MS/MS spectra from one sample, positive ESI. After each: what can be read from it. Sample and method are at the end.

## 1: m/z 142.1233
84.0808;7 <C5H10N+ loss of C3H6O>|84.9602;5|86.0594;24 <C4H8NO+ loss of C4H8>|86.0970;29 <C5H12N+ loss of C3H4O>|87.0633;4|90.9481;3|95.0835;2|96.0472;5|97.9689;3|98.9687;2|102.0562;3|102.9687;3|113.9691;3|123.0289;3|123.0558;3|125.0521;3|130.9661;4|142.1238;100 <C8H16NO+ (precursor)>
Which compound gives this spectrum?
C8H16NO+; most likely C8H15NO as [M+H]+. No structure assigned. Confidence 0.83. tR 0.6 min.

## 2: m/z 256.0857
86.0955;8|94.0656;6 <C6H8N+>|105.0337;22 <C7H5O+>|108.0122;22 <C2H6NO2S+>|109.0984;6|125.0726;8|126.0222;100 <C2H8NO3S+>|127.0247;11|127.0501;16|163.0759;28|167.0312;10|192.0690;12 <C7H14NO3S+ loss of CH2O2 + H2O>|195.1125;14|196.1205;14|220.0647;40 <C8H14NO4S+ loss of 2 H2O>|238.0733;13|254.1454;7|256.0856;24 <C8H18NO6S+ (precursor)>
Which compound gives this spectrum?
Tentative composition C8H18NO6S+. Likely class: Fatty Acyls. Confidence 0.57. tR 0.7 min.
Possible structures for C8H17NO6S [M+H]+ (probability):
- 32% CC(C)(CO)C(O)C(=O)NCCS(=O)(=O)O
- 68% none of these

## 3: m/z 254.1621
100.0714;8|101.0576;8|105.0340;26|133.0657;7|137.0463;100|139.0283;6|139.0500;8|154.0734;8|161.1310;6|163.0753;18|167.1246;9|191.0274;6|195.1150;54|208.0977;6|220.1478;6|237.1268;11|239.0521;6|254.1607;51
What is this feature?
By mass alone: 139.0500 C6H7N2O2+, 137.0463 C5H5N4O+. No formula scored well. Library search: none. tR 0.9 min.

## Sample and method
Source: Homo sapiens
Instrument: maXis
Study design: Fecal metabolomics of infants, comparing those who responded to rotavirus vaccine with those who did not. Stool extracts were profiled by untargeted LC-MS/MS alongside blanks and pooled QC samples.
Material: stool
Extract: 90% ethanol
Treatment: antibiotic use: Never
Cesarean delivery: No
Clinical group: rotavirus vaccine responder
Title: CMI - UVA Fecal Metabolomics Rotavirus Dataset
Keywords: CMI, GNPS, Fecal, Metabolomics
